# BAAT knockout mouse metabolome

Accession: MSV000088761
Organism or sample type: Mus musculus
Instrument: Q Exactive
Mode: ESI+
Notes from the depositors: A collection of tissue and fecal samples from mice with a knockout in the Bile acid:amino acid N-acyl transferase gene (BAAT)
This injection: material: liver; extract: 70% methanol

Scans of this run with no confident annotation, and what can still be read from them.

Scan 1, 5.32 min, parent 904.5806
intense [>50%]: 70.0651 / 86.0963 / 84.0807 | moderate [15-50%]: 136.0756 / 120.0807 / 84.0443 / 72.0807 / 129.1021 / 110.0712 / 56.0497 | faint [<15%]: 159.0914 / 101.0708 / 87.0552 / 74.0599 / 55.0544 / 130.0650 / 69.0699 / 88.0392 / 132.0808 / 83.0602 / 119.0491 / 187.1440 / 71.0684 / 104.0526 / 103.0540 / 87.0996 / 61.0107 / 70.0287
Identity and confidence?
By mass alone: 159.0914 C10H11N2+, 132.0808 C9H10N+, 130.0650 C9H8N+, 110.0712 C5H8N3+, 101.0708 C4H9N2O+, 88.0392 C3H6NO2+, 87.0552 C3H7N2O+, 86.0963 C5H12N+, 84.0807 C5H10N+, 84.0443 C4H6NO+, 83.0602 C4H7N2+, 74.0599 C3H8NO+, 72.0807 C4H10N+, 70.0651 C4H8N+, 69.0699 C5H9+, 56.0497 C3H6N+, 55.0544 C4H7+. Possible markers: 110.0712 (histidine immonium), 86.0963 (leucine or isoleucine immonium), 84.0807 (lysine or pipecolate immonium).

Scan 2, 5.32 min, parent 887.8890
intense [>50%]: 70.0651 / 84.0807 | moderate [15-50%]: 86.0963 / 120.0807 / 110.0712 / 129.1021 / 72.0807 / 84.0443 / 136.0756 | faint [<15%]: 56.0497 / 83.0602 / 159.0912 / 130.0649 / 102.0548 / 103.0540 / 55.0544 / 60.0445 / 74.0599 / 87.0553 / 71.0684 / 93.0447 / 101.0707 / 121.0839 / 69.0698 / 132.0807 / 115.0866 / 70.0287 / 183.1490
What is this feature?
By mass alone: 159.0912 C10H11N2+, 130.0649 C9H8N+, 110.0712 C5H8N3+, 103.0540 C8H7+, 102.0548 C4H8NO2+, 86.0963 C5H12N+, 84.0807 C5H10N+, 84.0443 C4H6NO+, 83.0602 C4H7N2+, 74.0599 C3H8NO+, 72.0807 C4H10N+, 70.0651 C4H8N+, 60.0445 C2H6NO+, 56.0497 C3H6N+, 55.0544 C4H7+. Possible markers: 110.0712 (histidine immonium), 86.0963 (leucine or isoleucine immonium), 84.0807 (lysine or pipecolate immonium).

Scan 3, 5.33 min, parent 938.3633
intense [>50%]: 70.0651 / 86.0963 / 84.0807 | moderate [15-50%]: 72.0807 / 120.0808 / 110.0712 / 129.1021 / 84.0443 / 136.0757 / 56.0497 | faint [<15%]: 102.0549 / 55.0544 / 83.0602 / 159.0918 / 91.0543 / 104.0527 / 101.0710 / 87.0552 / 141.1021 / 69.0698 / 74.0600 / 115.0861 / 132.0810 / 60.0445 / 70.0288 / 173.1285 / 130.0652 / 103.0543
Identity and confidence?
By mass alone: 159.0918 C10H11N2+, 141.1021 C7H13N2O+, 115.0861 C5H11N2O+, 110.0712 C5H8N3+, 102.0549 C4H8NO2+, 101.0710 C4H9N2O+, 91.0543 C7H7+, 87.0552 C3H7N2O+, 86.0963 C5H12N+, 84.0807 C5H10N+, 84.0443 C4H6NO+, 83.0602 C4H7N2+, 74.0600 C3H8NO+, 72.0807 C4H10N+, 70.0651 C4H8N+, 69.0698 C5H9+, 56.0497 C3H6N+, 55.0544 C4H7+. Possible markers: 110.0712 (histidine immonium), 86.0963 (leucine or isoleucine immonium), 84.0807 (lysine or pipecolate immonium).

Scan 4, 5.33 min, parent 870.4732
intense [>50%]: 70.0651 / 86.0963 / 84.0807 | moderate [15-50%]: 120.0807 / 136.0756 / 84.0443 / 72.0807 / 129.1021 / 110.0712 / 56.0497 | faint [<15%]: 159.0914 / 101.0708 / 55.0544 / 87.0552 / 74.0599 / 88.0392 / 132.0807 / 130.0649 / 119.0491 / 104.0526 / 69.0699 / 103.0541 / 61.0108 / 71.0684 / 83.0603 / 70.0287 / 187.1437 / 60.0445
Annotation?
By mass alone: 159.0914 C10H11N2+, 132.0807 C9H10N+, 130.0649 C9H8N+, 110.0712 C5H8N3+, 103.0541 C8H7+, 101.0708 C4H9N2O+, 88.0392 C3H6NO2+, 87.0552 C3H7N2O+, 86.0963 C5H12N+, 84.0807 C5H10N+, 84.0443 C4H6NO+, 74.0599 C3H8NO+, 72.0807 C4H10N+, 70.0651 C4H8N+, 69.0699 C5H9+, 56.0497 C3H6N+, 55.0544 C4H7+. Possible markers: 110.0712 (histidine immonium), 86.0963 (leucine or isoleucine immonium), 84.0807 (lysine or pipecolate immonium).

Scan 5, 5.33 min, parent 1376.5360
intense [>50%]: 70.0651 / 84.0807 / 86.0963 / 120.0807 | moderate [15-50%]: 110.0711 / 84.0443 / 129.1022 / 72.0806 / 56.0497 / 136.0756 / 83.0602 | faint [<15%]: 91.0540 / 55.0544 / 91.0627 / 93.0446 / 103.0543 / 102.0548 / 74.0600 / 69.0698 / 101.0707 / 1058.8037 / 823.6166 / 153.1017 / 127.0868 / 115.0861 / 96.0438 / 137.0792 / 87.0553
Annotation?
By mass alone: 110.0711 C5H8N3+, 103.0543 C8H7+, 102.0548 C4H8NO2+, 93.0446 C5H5N2+, 91.0540 C7H7+, 86.0963 C5H12N+, 84.0807 C5H10N+, 84.0443 C4H6NO+, 83.0602 C4H7N2+, 74.0600 C3H8NO+, 72.0806 C4H10N+, 70.0651 C4H8N+, 56.0497 C3H6N+, 55.0544 C4H7+. Possible markers: 110.0711 (histidine immonium), 86.0963 (leucine or isoleucine immonium), 84.0807 (lysine or pipecolate immonium).

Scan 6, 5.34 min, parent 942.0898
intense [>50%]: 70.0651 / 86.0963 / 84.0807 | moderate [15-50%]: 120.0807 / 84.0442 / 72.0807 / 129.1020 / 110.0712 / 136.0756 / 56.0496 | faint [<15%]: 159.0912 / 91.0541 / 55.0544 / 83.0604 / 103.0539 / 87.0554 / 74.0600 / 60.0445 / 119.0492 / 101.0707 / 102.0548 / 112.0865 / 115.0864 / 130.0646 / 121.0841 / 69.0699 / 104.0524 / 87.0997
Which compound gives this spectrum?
By mass alone: 159.0912 C10H11N2+, 110.0712 C5H8N3+, 103.0539 C8H7+, 102.0548 C4H8NO2+, 101.0707 C4H9N2O+, 91.0541 C7H7+, 87.0554 C3H7N2O+, 86.0963 C5H12N+, 84.0807 C5H10N+, 84.0442 C4H6NO+, 83.0604 C4H7N2+, 74.0600 C3H8NO+, 72.0807 C4H10N+, 70.0651 C4H8N+, 60.0445 C2H6NO+, 56.0496 C3H6N+, 55.0544 C4H7+. Possible markers: 110.0712 (histidine immonium), 86.0963 (leucine or isoleucine immonium), 84.0807 (lysine or pipecolate immonium).

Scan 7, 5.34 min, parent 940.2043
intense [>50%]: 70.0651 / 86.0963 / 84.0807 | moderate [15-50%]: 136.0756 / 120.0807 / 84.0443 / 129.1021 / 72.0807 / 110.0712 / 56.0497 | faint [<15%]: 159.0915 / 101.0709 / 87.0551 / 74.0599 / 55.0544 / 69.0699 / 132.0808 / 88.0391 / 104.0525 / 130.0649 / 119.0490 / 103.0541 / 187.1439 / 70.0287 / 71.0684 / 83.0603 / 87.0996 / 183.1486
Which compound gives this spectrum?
By mass alone: 159.0915 C10H11N2+, 132.0808 C9H10N+, 130.0649 C9H8N+, 110.0712 C5H8N3+, 101.0709 C4H9N2O+, 88.0391 C3H6NO2+, 87.0551 C3H7N2O+, 86.0963 C5H12N+, 84.0807 C5H10N+, 84.0443 C4H6NO+, 74.0599 C3H8NO+, 72.0807 C4H10N+, 70.0651 C4H8N+, 69.0699 C5H9+, 56.0497 C3H6N+, 55.0544 C4H7+. Possible markers: 110.0712 (histidine immonium), 86.0963 (leucine or isoleucine immonium), 84.0807 (lysine or pipecolate immonium).

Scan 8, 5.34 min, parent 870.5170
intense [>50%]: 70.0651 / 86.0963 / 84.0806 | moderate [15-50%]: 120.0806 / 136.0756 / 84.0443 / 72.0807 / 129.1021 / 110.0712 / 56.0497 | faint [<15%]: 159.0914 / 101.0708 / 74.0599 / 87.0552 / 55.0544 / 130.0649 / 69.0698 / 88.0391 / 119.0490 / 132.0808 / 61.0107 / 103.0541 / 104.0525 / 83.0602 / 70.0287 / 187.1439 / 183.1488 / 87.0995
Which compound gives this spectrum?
By mass alone: 159.0914 C10H11N2+, 132.0808 C9H10N+, 130.0649 C9H8N+, 110.0712 C5H8N3+, 103.0541 C8H7+, 101.0708 C4H9N2O+, 88.0391 C3H6NO2+, 87.0552 C3H7N2O+, 86.0963 C5H12N+, 84.0806 C5H10N+, 84.0443 C4H6NO+, 74.0599 C3H8NO+, 72.0807 C4H10N+, 70.0651 C4H8N+, 69.0698 C5H9+, 56.0497 C3H6N+, 55.0544 C4H7+. Possible markers: 110.0712 (histidine immonium), 86.0963 (leucine or isoleucine immonium), 84.0806 (lysine or pipecolate immonium).

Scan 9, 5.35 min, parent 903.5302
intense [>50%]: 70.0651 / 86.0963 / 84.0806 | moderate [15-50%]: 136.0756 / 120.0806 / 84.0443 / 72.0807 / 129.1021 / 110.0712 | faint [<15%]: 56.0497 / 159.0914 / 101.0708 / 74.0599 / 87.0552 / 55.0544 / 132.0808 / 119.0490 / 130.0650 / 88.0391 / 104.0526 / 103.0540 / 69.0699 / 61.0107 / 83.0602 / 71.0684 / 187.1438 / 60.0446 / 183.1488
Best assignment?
By mass alone: 159.0914 C10H11N2+, 132.0808 C9H10N+, 130.0650 C9H8N+, 110.0712 C5H8N3+, 103.0540 C8H7+, 101.0708 C4H9N2O+, 88.0391 C3H6NO2+, 87.0552 C3H7N2O+, 86.0963 C5H12N+, 84.0806 C5H10N+, 84.0443 C4H6NO+, 74.0599 C3H8NO+, 72.0807 C4H10N+, 70.0651 C4H8N+, 69.0699 C5H9+, 56.0497 C3H6N+, 55.0544 C4H7+. Possible markers: 110.0712 (histidine immonium), 86.0963 (leucine or isoleucine immonium), 84.0806 (lysine or pipecolate immonium).

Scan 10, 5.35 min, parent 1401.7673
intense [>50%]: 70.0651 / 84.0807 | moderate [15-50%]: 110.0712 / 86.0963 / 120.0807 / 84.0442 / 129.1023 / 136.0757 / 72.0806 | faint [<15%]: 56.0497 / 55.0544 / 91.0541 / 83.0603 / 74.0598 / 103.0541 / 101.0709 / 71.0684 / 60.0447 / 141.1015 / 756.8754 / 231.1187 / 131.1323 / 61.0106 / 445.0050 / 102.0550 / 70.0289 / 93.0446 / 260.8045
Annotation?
By mass alone: 110.0712 C5H8N3+, 103.0541 C8H7+, 101.0709 C4H9N2O+, 91.0541 C7H7+, 86.0963 C5H12N+, 84.0807 C5H10N+, 84.0442 C4H6NO+, 83.0603 C4H7N2+, 74.0598 C3H8NO+, 72.0806 C4H10N+, 70.0651 C4H8N+, 56.0497 C3H6N+, 55.0544 C4H7+. Possible markers: 110.0712 (histidine immonium), 86.0963 (leucine or isoleucine immonium), 84.0807 (lysine or pipecolate immonium).

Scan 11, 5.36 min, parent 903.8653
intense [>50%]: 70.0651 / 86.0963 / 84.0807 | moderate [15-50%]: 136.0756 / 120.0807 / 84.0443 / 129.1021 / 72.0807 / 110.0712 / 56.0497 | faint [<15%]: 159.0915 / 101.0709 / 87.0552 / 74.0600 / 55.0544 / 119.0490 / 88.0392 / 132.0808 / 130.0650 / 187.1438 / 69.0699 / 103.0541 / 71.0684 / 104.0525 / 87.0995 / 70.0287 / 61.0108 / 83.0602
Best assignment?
By mass alone: 159.0915 C10H11N2+, 132.0808 C9H10N+, 130.0650 C9H8N+, 110.0712 C5H8N3+, 101.0709 C4H9N2O+, 88.0392 C3H6NO2+, 87.0552 C3H7N2O+, 86.0963 C5H12N+, 84.0807 C5H10N+, 84.0443 C4H6NO+, 74.0600 C3H8NO+, 72.0807 C4H10N+, 70.0651 C4H8N+, 69.0699 C5H9+, 56.0497 C3H6N+, 55.0544 C4H7+. Possible markers: 110.0712 (histidine immonium), 86.0963 (leucine or isoleucine immonium), 84.0807 (lysine or pipecolate immonium).

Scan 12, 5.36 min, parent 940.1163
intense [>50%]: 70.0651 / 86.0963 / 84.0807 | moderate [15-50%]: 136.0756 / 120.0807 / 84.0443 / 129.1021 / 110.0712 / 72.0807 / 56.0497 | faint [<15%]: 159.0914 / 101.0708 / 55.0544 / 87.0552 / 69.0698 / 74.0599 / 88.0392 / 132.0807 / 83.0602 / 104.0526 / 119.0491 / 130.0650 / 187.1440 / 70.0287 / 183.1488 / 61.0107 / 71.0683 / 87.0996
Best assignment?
By mass alone: 159.0914 C10H11N2+, 132.0807 C9H10N+, 110.0712 C5H8N3+, 101.0708 C4H9N2O+, 88.0392 C3H6NO2+, 87.0552 C3H7N2O+, 86.0963 C5H12N+, 84.0807 C5H10N+, 84.0443 C4H6NO+, 83.0602 C4H7N2+, 74.0599 C3H8NO+, 72.0807 C4H10N+, 70.0651 C4H8N+, 69.0698 C5H9+, 56.0497 C3H6N+, 55.0544 C4H7+. Possible markers: 110.0712 (histidine immonium), 86.0963 (leucine or isoleucine immonium), 84.0807 (lysine or pipecolate immonium).

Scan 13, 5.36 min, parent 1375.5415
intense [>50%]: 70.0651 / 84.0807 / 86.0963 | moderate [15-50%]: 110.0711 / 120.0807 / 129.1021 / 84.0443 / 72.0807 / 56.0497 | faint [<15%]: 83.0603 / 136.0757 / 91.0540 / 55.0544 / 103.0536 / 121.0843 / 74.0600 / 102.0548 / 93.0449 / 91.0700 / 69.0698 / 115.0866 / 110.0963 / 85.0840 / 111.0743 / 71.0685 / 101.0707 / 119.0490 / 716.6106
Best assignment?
By mass alone: 110.0711 C5H8N3+, 103.0536 C8H7+, 91.0540 C7H7+, 86.0963 C5H12N+, 84.0807 C5H10N+, 84.0443 C4H6NO+, 83.0603 C4H7N2+, 74.0600 C3H8NO+, 72.0807 C4H10N+, 70.0651 C4H8N+, 56.0497 C3H6N+, 55.0544 C4H7+. Possible markers: 110.0711 (histidine immonium), 86.0963 (leucine or isoleucine immonium), 84.0807 (lysine or pipecolate immonium).

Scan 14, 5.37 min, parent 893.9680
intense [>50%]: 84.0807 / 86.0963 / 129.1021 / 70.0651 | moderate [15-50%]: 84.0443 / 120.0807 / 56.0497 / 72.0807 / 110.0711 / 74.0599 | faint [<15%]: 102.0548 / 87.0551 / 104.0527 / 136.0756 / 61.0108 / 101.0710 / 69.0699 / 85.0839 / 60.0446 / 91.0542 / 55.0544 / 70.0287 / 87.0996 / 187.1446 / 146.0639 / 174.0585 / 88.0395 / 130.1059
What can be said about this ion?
By mass alone: 110.0711 C5H8N3+, 102.0548 C4H8NO2+, 101.0710 C4H9N2O+, 91.0542 C7H7+, 87.0551 C3H7N2O+, 86.0963 C5H12N+, 84.0807 C5H10N+, 84.0443 C4H6NO+, 74.0599 C3H8NO+, 72.0807 C4H10N+, 70.0651 C4H8N+, 70.0287 C3H4NO+, 69.0699 C5H9+, 60.0446 C2H6NO+, 56.0497 C3H6N+, 55.0544 C4H7+. Possible markers: 110.0711 (histidine immonium), 86.0963 (leucine or isoleucine immonium), 84.0807 (lysine or pipecolate immonium).

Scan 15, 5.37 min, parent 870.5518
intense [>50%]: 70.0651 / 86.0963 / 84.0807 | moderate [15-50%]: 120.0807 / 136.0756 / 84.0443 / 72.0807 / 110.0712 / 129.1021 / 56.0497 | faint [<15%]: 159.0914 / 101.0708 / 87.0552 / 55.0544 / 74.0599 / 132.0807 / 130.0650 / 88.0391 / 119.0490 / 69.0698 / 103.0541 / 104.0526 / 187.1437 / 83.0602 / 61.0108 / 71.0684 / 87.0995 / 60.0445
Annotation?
By mass alone: 159.0914 C10H11N2+, 132.0807 C9H10N+, 130.0650 C9H8N+, 110.0712 C5H8N3+, 103.0541 C8H7+, 101.0708 C4H9N2O+, 88.0391 C3H6NO2+, 87.0552 C3H7N2O+, 86.0963 C5H12N+, 84.0807 C5H10N+, 84.0443 C4H6NO+, 74.0599 C3H8NO+, 72.0807 C4H10N+, 70.0651 C4H8N+, 69.0698 C5H9+, 56.0497 C3H6N+, 55.0544 C4H7+. Possible markers: 110.0712 (histidine immonium), 86.0963 (leucine or isoleucine immonium), 84.0807 (lysine or pipecolate immonium).

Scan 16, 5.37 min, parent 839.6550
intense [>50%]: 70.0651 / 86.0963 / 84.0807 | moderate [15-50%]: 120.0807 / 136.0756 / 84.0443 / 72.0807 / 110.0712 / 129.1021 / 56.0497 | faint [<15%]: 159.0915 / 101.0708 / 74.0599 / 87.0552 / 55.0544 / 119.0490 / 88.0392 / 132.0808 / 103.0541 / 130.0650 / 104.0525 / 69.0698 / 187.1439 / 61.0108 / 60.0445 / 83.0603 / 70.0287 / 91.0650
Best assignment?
By mass alone: 159.0915 C10H11N2+, 132.0808 C9H10N+, 130.0650 C9H8N+, 110.0712 C5H8N3+, 103.0541 C8H7+, 101.0708 C4H9N2O+, 88.0392 C3H6NO2+, 87.0552 C3H7N2O+, 86.0963 C5H12N+, 84.0807 C5H10N+, 84.0443 C4H6NO+, 74.0599 C3H8NO+, 72.0807 C4H10N+, 70.0651 C4H8N+, 69.0698 C5H9+, 56.0497 C3H6N+, 55.0544 C4H7+. Possible markers: 110.0712 (histidine immonium), 86.0963 (leucine or isoleucine immonium), 84.0807 (lysine or pipecolate immonium).

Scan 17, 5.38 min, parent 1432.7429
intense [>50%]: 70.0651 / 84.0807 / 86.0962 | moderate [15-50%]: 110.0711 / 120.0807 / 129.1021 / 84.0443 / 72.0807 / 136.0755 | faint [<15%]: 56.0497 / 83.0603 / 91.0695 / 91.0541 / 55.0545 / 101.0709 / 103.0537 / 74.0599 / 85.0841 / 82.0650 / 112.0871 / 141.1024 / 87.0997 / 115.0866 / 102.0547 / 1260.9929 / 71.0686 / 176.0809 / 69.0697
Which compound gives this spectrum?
By mass alone: 112.0871 C5H10N3+, 110.0711 C5H8N3+, 103.0537 C8H7+, 101.0709 C4H9N2O+, 91.0541 C7H7+, 86.0962 C5H12N+, 84.0807 C5H10N+, 84.0443 C4H6NO+, 83.0603 C4H7N2+, 82.0650 C5H8N+, 74.0599 C3H8NO+, 72.0807 C4H10N+, 70.0651 C4H8N+, 56.0497 C3H6N+, 55.0545 C4H7+. Possible markers: 110.0711 (histidine immonium), 86.0962 (leucine or isoleucine immonium), 84.0807 (lysine or pipecolate immonium).

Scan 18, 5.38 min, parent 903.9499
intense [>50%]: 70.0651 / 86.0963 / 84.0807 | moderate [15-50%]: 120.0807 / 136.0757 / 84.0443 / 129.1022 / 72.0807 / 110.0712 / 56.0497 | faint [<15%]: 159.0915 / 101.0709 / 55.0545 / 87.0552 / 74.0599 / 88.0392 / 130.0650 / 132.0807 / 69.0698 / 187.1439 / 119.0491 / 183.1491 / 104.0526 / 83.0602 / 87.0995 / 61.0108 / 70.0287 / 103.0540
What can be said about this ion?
By mass alone: 159.0915 C10H11N2+, 132.0807 C9H10N+, 130.0650 C9H8N+, 110.0712 C5H8N3+, 101.0709 C4H9N2O+, 88.0392 C3H6NO2+, 87.0552 C3H7N2O+, 86.0963 C5H12N+, 84.0807 C5H10N+, 84.0443 C4H6NO+, 74.0599 C3H8NO+, 72.0807 C4H10N+, 70.0651 C4H8N+, 69.0698 C5H9+, 56.0497 C3H6N+, 55.0545 C4H7+. Possible markers: 110.0712 (histidine immonium), 86.0963 (leucine or isoleucine immonium), 84.0807 (lysine or pipecolate immonium).

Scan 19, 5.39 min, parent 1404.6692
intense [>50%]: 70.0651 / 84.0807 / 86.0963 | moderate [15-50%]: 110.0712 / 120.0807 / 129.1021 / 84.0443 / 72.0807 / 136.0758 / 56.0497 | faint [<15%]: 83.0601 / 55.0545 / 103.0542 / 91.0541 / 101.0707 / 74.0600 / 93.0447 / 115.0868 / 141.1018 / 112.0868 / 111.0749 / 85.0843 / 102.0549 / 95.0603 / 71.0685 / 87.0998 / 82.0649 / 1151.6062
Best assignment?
By mass alone: 141.1018 C7H13N2O+, 115.0868 C5H11N2O+, 112.0868 C5H10N3+, 110.0712 C5H8N3+, 103.0542 C8H7+, 101.0707 C4H9N2O+, 93.0447 C5H5N2+, 91.0541 C7H7+, 86.0963 C5H12N+, 84.0807 C5H10N+, 84.0443 C4H6NO+, 83.0601 C4H7N2+, 74.0600 C3H8NO+, 72.0807 C4H10N+, 70.0651 C4H8N+, 56.0497 C3H6N+, 55.0545 C4H7+. Possible markers: 110.0712 (histidine immonium), 86.0963 (leucine or isoleucine immonium), 84.0807 (lysine or pipecolate immonium).
